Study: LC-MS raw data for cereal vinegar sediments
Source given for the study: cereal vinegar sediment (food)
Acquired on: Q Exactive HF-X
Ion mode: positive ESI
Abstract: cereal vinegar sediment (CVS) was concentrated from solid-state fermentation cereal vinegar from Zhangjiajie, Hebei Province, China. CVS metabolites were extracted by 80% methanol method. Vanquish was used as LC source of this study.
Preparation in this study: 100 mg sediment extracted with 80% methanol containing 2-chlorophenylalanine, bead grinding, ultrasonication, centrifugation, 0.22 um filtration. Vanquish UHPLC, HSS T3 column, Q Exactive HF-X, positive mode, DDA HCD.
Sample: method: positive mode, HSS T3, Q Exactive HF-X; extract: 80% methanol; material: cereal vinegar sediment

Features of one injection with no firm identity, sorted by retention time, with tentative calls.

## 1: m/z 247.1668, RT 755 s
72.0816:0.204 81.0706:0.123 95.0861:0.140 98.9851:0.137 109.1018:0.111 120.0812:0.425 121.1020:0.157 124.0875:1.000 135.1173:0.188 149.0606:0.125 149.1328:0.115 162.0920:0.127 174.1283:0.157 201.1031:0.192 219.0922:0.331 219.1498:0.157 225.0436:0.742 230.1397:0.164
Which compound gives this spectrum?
The ion at 124.0875 would be the monomer if this is a proton-bound dimer. Low-mass fragments fit 174.1283 C12H16N+, 149.1328 C11H17+, 135.1173 C10H15+, 124.0875 C6H10N3+, 121.1020 C9H13+, 109.1018 C8H13+, 95.0861 C7H11+, 81.0706 C6H9+, 72.0816 C4H10N+.

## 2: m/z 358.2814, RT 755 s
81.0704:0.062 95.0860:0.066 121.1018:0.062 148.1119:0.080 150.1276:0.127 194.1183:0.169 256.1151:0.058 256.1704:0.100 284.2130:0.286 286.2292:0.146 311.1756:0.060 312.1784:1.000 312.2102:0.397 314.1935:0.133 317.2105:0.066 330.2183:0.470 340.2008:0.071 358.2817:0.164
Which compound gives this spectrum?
Low-mass fragments fit 121.1018 C9H13+, 95.0860 C7H11+, 81.0704 C6H9+.

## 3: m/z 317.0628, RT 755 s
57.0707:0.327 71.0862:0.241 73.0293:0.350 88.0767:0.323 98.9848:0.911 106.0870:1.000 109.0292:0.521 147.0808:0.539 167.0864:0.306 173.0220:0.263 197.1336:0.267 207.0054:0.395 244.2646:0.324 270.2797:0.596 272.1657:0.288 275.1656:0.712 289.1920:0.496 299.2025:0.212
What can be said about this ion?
Low-mass fragments fit 109.0292 C6H5O2+, 106.0870 C4H12NO2+, 73.0293 C3H5O2+, 71.0862 C5H11+.

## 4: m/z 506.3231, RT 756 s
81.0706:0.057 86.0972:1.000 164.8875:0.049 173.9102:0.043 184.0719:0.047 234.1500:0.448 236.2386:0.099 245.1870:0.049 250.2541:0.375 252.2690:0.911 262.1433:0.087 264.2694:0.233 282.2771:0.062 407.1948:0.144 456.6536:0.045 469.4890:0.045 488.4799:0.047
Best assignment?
Low-mass fragments fit 86.0972 C5H12N+, 81.0706 C6H9+.

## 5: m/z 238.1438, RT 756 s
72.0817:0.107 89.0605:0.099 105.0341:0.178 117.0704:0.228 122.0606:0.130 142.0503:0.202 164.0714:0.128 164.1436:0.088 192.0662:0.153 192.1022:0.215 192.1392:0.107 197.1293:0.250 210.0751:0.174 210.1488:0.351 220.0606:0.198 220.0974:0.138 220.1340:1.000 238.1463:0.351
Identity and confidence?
C13H20NO3+; most likely C13H19NO3 as [M+H]+. No structure assigned. (p = 0.86).
Peaks:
m/z 72.0817 C4H10N+
m/z 105.0341 C7H5O+
m/z 117.0704 C9H9+
m/z 122.0606 C7H8NO+
m/z 142.0503 C6H8NO3+
m/z 164.0714 C9H10NO2+
m/z 164.1436 C11H18N+
m/z 192.1022 C11H14NO2+
m/z 192.1392 C12H18NO+
m/z 220.1340 C13H18NO2+
m/z 238.1463 C13H20NO3+ (precursor)

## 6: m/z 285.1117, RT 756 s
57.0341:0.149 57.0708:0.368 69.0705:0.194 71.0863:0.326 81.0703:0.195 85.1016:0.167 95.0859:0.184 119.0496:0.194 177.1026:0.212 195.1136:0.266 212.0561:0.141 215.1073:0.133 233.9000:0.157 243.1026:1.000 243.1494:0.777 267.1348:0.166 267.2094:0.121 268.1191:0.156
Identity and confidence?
Neutral losses: C2H2O to 243.1026. Low-mass fragments fit 95.0859 C7H11+, 85.1016 C6H13+, 81.0703 C6H9+, 71.0863 C5H11+, 69.0705 C5H9+, 57.0341 C3H5O+.

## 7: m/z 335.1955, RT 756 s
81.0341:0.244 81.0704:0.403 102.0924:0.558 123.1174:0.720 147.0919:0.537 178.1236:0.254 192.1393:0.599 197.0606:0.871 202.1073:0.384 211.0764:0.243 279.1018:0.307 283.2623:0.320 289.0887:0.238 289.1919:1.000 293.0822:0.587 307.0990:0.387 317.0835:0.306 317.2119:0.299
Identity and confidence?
Best ion formula, uncertain: C18H27N2O4+. A better scan would help confirm this. (p = 0.72).
Peaks:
m/z 81.0341 C5H5O+
m/z 81.0704 C6H9+
m/z 102.0924 C5H12NO+
m/z 123.1174 C9H15+
m/z 147.0919 C9H11N2+
m/z 178.1236 C11H16NO+
m/z 192.1393 C12H18NO+
m/z 289.1919 C17H25N2O2+

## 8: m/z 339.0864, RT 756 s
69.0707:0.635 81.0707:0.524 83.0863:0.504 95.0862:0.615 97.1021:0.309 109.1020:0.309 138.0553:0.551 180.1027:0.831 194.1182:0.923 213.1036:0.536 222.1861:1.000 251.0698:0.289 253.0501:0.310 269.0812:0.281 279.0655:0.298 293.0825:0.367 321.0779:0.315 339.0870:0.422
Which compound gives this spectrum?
Best ion formula, uncertain: C19H15O6+.
